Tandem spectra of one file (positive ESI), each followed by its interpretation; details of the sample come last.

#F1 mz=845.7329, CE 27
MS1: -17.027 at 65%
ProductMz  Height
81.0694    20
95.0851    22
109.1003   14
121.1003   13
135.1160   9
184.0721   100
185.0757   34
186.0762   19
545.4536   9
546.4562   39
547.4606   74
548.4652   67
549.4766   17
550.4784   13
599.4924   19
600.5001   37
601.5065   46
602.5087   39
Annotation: Low-mass fragments fit 135.1160 C10H15+, 121.1003 C9H13+, 109.1003 C8H13+, 95.0851 C7H11+, 81.0694 C6H9+. tR 14.2 min.

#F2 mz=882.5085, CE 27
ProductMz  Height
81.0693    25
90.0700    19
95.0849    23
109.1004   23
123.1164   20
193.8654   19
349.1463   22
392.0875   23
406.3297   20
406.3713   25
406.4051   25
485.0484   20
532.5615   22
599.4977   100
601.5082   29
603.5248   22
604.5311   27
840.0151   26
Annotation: Low-mass fragments fit 123.1164 C9H15+, 109.1004 C8H13+, 95.0849 C7H11+, 81.0693 C6H9+. tR 15.0 min.

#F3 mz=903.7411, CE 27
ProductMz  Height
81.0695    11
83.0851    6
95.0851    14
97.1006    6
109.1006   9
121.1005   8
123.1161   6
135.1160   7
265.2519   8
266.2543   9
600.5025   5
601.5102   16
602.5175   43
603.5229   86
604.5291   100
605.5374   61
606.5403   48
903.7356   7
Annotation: Low-mass fragments fit 135.1160 C10H15+, 123.1161 C9H15+, 121.1005 C9H13+, 109.1006 C8H13+, 97.1006 C7H13+, 95.0851 C7H11+, 83.0851 C6H11+, 81.0695 C6H9+. The spectrum may be mixed. tR 15.0 min.

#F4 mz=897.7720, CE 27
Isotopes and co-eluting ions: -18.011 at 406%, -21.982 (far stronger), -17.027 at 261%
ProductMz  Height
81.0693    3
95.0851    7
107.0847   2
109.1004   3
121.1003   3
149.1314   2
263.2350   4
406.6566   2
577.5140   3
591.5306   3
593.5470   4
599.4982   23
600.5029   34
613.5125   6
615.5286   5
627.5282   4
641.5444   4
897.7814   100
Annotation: Composition C57H102NO6+; not identified further. Likely class: Glycerolipids. The selected precursor is its M+1 isotope peak. tR 15.5 min.

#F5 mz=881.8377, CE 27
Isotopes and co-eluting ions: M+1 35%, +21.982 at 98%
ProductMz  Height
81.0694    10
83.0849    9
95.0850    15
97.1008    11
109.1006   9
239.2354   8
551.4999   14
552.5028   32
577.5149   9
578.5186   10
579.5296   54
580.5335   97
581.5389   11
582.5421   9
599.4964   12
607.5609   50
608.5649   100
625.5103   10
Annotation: Low-mass fragments fit 109.1006 C8H13+, 97.1008 C7H13+, 95.0850 C7H11+, 83.0849 C6H11+, 81.0694 C6H9+. tR 16.0 min.

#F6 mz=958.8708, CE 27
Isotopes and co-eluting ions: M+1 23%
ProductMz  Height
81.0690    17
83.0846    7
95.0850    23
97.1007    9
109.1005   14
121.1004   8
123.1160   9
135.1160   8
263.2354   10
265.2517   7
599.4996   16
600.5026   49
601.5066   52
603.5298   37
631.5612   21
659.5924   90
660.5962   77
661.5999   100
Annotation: Ion formula probably C61H114NO6+. The selected precursor is its M+2 isotope peak. tR 15.6 min.

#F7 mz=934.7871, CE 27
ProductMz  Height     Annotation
80.0491    100        C5H6N+
82.9072    2
95.0849    3
109.1001   2
148.8368   3
148.8477   4
263.2345   4
279.2292   3
347.7465   2
508.3581   2
591.4912   2
601.5145   6
617.5451   3
619.5684   12         C43H73NO+•
621.5765   10
635.5539   5
661.5733   4
866.7230   4
Annotation: Ion formula probably C58H105NNaO6+. This ion alone may not settle the call. The spectrum may be mixed. tR 14.8 min.

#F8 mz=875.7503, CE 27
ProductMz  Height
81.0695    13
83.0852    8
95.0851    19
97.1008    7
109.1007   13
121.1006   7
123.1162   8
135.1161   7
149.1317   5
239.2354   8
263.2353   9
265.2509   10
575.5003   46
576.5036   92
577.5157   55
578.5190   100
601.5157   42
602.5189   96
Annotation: Low-mass fragments fit 149.1317 C11H17+, 135.1161 C10H15+, 123.1162 C9H15+, 121.1006 C9H13+, 109.1007 C8H13+, 97.1008 C7H13+, 95.0851 C7H11+, 83.0852 C6H11+, 81.0695 C6H9+. The spectrum may be mixed. tR 15.2 min.

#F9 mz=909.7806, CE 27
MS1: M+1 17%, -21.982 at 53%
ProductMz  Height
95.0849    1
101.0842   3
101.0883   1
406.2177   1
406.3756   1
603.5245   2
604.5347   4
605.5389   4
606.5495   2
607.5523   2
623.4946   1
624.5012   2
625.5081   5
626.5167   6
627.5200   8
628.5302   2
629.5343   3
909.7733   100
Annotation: Low-mass fragments fit 95.0849 C7H11+. tR 15.3 min.

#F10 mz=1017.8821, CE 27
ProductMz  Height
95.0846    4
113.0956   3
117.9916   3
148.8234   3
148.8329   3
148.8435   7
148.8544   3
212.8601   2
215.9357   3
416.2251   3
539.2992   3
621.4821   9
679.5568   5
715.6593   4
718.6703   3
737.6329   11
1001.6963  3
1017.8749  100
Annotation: Composition C65H118NaO6+; not identified further. This ion alone may not settle the call. tR 16.1 min.

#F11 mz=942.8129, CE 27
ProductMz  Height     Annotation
81.0695    26         C6H9+
95.0851    30         C7H11+
109.1006   25         C8H13+
121.1005   18         C9H13+
135.1159   19         C10H15+
147.1159   16         C11H15+
261.2194   21         C18H29O+
277.2143   16         C18H29O2+
279.2300   22         C18H31O2+
599.4982   15         C39H67O4+
601.5138   14         C39H69O4+
615.4941   65         C39H67O5+
627.5302   21         C41H71O4+
629.5464   100        C41H73O4+
631.5619   23         C41H75O4+
643.5256   14         C41H71O5+
645.5409   65         C41H73O5+
874.6882   14
Annotation: Ion formula probably C59H108NO7+. tR 14.2 min.

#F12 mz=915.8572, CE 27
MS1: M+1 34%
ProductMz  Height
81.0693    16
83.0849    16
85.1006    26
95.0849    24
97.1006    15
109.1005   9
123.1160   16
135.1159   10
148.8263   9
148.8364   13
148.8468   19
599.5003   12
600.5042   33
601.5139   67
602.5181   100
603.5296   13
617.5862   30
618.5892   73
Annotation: Ion formula probably C59H112NO5+. The selected precursor is its M+1 isotope peak. tR 15.7 min.

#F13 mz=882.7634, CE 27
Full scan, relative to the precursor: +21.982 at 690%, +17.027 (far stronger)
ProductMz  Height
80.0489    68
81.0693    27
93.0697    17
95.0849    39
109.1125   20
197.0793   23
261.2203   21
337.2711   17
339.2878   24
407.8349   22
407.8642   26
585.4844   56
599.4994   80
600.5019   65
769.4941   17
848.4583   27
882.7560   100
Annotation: Ion formula probably C57H101O6+. tR 14.7 min.

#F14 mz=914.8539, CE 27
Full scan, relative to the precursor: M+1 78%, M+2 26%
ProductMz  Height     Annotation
81.0695    8          C6H9+
83.0851    7          C6H11+
85.1008    32         C6H13+
95.0850    16         C7H11+
97.1008    10         C7H13+
109.1007   11         C8H13+
121.1007   5          C9H13+
123.1164   6          C9H15+
245.2252   5          C18H29+
263.2364   5          C18H31O+
599.4993   44
600.5036   6
601.5135   29         C39H69O4+
603.5322   13         C39H71O4+
615.5737   16
617.5851   100        C41H77O3+
619.6021   11         C41H79O3+
629.5400   5
Annotation: Ion formula probably C59H112NO5+. tR 15.7 min.

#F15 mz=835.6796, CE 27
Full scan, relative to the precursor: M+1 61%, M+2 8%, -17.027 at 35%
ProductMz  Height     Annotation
81.0692    1          C6H9+
95.0847    1          C7H11+
109.1002   1          C8H13+
148.8312   1
148.8416   2
148.8514   1
303.2265   1          C18H32NaO2+
533.4525   7
548.4706   1
550.4860   1
555.4345   17
576.5035   1
578.5151   1
593.4500   1          C37H62NaO4+
595.4669   1
599.4996   4
621.4812   9          C39H66NaO4+
835.6727   100        C52H92NaO6+ (precursor)
Annotation: Ion formula probably C52H92NaO6+. tR 14.2 min.

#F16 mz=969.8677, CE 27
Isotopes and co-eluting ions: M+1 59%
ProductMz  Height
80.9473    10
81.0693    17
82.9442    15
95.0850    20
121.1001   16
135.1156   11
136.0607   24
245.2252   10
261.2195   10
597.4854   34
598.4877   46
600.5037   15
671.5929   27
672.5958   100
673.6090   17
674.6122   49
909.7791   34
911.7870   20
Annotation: Low-mass fragments fit 135.1156 C10H15+, 121.1001 C9H13+, 95.0850 C7H11+, 81.0693 C6H9+. tR 15.5 min.

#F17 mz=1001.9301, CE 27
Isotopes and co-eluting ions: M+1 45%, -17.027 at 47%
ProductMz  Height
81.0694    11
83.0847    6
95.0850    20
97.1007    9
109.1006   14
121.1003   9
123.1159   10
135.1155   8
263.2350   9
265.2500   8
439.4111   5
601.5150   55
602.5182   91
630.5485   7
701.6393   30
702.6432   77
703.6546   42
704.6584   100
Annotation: Low-mass fragments fit 123.1159 C9H15+, 121.1003 C9H13+, 109.1006 C8H13+, 97.1007 C7H13+, 95.0850 C7H11+, 83.0847 C6H11+, 81.0694 C6H9+. tR 16.3 min.

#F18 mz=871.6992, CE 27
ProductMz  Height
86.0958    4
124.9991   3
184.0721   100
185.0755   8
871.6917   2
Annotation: Lipid PC 42:2 (C50H96NO8P, [M+H]+); chains and positions are not fixed. The selected precursor is its M+1 isotope peak. tR 16.5 min.

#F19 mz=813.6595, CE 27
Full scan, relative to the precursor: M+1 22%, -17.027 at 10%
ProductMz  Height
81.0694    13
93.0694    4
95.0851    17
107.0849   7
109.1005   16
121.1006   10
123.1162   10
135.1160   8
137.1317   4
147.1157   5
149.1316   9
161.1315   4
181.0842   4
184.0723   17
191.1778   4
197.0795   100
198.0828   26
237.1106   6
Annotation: Low-mass fragments fit 149.1316 C11H17+, 147.1157 C11H15+, 135.1160 C10H15+, 123.1162 C9H15+, 121.1006 C9H13+, 109.1005 C8H13+, 107.0849 C8H11+, 95.0851 C7H11+, 81.0694 C6H9+. tR 14.3 min.

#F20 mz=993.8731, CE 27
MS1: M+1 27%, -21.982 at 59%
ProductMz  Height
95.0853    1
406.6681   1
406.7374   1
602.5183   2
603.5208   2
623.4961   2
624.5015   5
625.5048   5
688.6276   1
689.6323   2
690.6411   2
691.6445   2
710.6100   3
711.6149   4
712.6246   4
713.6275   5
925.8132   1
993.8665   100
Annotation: Ion formula probably C63H116NaO6+. The selected precursor is its M+2 isotope peak. tR 16.0 min.

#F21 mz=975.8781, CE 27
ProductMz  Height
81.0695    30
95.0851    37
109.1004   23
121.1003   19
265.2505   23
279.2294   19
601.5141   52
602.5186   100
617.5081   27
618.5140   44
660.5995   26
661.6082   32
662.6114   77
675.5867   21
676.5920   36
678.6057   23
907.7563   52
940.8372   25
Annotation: Losses from the precursor: H2O + NH3 to 940.8372. Low-mass fragments fit 121.1003 C9H13+, 109.1004 C8H13+, 95.0851 C7H11+, 81.0695 C6H9+. tR 15.0 min.

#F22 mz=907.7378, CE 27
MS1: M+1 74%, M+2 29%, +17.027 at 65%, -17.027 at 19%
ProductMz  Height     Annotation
100.8573   3
146.9810   2
148.8354   2
148.8463   2
319.2220   9          C18H32NaO3+
550.5530   2
578.5847   3
589.5150   3
590.5186   2
592.5323   3
602.5193   2
625.4744   2
627.4921   7
637.4766   7          C39H66NaO5+
639.4929   3
780.5576   2
839.6312   2
907.7300   100        C56H100NaO7+ (precursor)
Annotation: Ion formula probably C56H100NaO7+. tR 14.0 min.

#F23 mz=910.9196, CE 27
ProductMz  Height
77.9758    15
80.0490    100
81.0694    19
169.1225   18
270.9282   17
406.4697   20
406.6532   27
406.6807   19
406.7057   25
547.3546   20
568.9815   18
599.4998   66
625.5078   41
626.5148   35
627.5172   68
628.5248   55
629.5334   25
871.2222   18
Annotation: Low-mass fragments fit 169.1225 C10H17O2+, 81.0694 C6H9+, 80.0490 C5H6N+. tR 15.2 min.

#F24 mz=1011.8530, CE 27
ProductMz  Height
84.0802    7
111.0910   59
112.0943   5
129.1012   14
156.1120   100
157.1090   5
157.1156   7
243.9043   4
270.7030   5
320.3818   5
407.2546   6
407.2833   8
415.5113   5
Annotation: Low-mass fragments fit 111.0910 C6H11N2+, 84.0802 C5H10N+. tR 14.6 min.

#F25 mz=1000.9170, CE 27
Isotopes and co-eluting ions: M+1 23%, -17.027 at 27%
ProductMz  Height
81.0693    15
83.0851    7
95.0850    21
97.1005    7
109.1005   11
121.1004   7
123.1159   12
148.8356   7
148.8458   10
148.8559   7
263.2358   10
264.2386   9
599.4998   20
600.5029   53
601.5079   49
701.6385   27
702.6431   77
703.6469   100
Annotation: Composition C64H120NO6+; not identified further. Likely class: Glycerolipids. The selected precursor is its M+2 isotope peak. tR 15.9 min.

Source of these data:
Organism: Helicoverpa armigera
Acquired on: Thermo Fusion Tribrid Orbitrap
This injection: method: positive mode; treatment: artificial diet (control); medium: artificial diet; time: mid response (12-24 h); material: whole larvae; sample source: Mid
Dataset: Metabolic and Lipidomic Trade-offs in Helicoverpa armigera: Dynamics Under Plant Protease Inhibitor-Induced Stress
